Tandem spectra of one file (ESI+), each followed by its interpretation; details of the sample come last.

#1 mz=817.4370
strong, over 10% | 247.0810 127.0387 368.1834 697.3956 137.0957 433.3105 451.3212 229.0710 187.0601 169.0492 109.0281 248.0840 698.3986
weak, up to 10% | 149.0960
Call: Ion formula probably C44H65O14+. Estimated probability 0.78. RT = 9.2 min.
Fragment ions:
- 109.0281: C6H5O2+
- 127.0387: C6H7O3+
- 137.0957: C9H13O+
- 149.0960: C10H13O+
- 169.0492: C8H9O4+
- 187.0601: C8H11O5+
- 229.0710: C10H13O6+
- 247.0810: C10H15O7+
- 433.3105: C30H41O2+
- 697.3956: C40H57O10+

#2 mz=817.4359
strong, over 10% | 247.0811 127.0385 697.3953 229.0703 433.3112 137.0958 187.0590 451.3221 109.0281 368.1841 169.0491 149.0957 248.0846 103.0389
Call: Ion formula probably C44H65O14+. Estimated probability 0.78. RT = 9.3 min.
Fragment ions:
- 103.0389: C4H7O3+
- 109.0281: C6H5O2+
- 127.0385: C6H7O3+
- 137.0958: C9H13O+
- 149.0957: C10H13O+
- 169.0491: C8H9O4+
- 187.0590: C8H11O5+
- 229.0703: C10H13O6+
- 247.0811: C10H15O7+
- 697.3953: C40H57O10+

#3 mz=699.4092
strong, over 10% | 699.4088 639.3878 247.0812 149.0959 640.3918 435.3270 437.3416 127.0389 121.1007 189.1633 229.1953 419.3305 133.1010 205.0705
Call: Ion formula probably C40H59O10+. This ion alone may not settle the call. Estimated probability 0.72. RT = 9.3 min.
Fragment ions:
- 121.1007: C9H13+
- 127.0389: C6H7O3+
- 133.1010: C10H13+
- 149.0959: C10H13O+
- 189.1633: C14H21+
- 205.0705: C8H13O6+
- 229.1953: C17H25+
- 247.0812: C10H15O7+
- 419.3305: C30H43O+
- 437.3416: C30H45O2+
- 639.3878: C38H55O8+ (loss of C2H4O2)
- 699.4088: C40H59O10+ precursor

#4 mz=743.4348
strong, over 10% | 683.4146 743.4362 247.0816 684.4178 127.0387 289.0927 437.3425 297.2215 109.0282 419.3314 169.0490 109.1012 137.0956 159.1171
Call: Ion formula probably C42H63O11+. A better scan would help confirm this. Estimated probability 0.85. RT = 9.3 min.
Fragment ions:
- 109.0282: C6H5O2+
- 109.1012: C8H13+
- 127.0387: C6H7O3+
- 137.0956: C9H13O+
- 159.1171: C12H15+
- 169.0490: C8H9O4+
- 247.0816: C10H15O7+
- 289.0927: C12H17O8+
- 297.2215: C21H29O+
- 419.3314: C30H43O+
- 683.4146: C40H59O9+ (loss of C2H4O2)
- 743.4362: C42H63O11+ precursor

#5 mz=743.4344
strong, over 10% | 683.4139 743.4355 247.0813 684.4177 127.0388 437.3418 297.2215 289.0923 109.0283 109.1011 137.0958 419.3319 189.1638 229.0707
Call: Ion formula probably C42H63O11+. A better scan would help confirm this. Estimated probability 0.78. RT = 9.3 min.
Fragment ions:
- 109.0283: C6H5O2+
- 109.1011: C8H13+
- 127.0388: C6H7O3+
- 137.0958: C9H13O+
- 189.1638: C14H21+
- 229.0707: C10H13O6+
- 247.0813: C10H15O7+
- 289.0923: C12H17O8+
- 297.2215: C21H29O+
- 419.3319: C30H43O+
- 437.3418: C30H45O2+
- 683.4139: C40H59O9+ (loss of C2H4O2)
- 743.4355: C42H63O11+ precursor

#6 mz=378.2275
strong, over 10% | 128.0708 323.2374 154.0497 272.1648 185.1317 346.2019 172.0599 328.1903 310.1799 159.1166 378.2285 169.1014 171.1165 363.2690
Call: C21H32NO5+; most likely C21H31NO5 as [M+H]+. No structure assigned. Estimated probability 0.77. RT = 9.3 min.
Fragment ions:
- 128.0708: C6H10NO2+
- 154.0497: C7H8NO3+
- 159.1166: C12H15+
- 169.1014: C13H13+
- 171.1165: C13H15+
- 172.0599: C7H10NO4+
- 185.1317: C14H17+
- 272.1648: C17H22NO2+
- 310.1799: C20H24NO2+ (loss of CH8O3)
- 328.1903: C20H26NO3+ (loss of CH6O2)
- 346.2019: C20H28NO4+ (loss of CH4O)
- 378.2285: C21H32NO5+ precursor

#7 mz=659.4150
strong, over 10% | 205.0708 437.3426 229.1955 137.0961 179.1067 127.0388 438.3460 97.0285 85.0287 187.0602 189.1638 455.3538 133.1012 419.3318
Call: C38H59O9+; most likely C38H58O9 as [M+H]+. No structure assigned. Estimated probability 0.87. RT = 9.4 min.
Fragment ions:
- 85.0287: C4H5O2+
- 97.0285: C5H5O2+
- 127.0388: C6H7O3+
- 133.1012: C10H13+
- 137.0961: C9H13O+
- 179.1067: C11H15O2+
- 187.0602: C8H11O5+
- 189.1638: C14H21+
- 205.0708: C8H13O6+
- 229.1955: C17H25+
- 455.3538: C30H47O3+

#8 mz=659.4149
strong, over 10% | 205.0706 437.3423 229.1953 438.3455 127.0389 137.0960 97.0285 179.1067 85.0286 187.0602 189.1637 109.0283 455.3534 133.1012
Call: C38H59O9+; most likely C38H58O9 as [M+H]+. No structure assigned. Estimated probability 0.87. RT = 9.4 min.
Fragment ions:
- 85.0286: C4H5O2+
- 97.0285: C5H5O2+
- 109.0283: C6H5O2+
- 127.0389: C6H7O3+
- 133.1012: C10H13+
- 137.0960: C9H13O+
- 179.1067: C11H15O2+
- 187.0602: C8H11O5+
- 189.1637: C14H21+
- 205.0706: C8H13O6+
- 229.1953: C17H25+
- 455.3534: C30H47O3+

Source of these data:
Sample origin: Melophlus (sponge)
Extract: dichloromethane-methanol (1:1)
Material: frozen sponge tissue
Method: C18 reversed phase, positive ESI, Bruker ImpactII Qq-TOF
Setting: Guam
Study: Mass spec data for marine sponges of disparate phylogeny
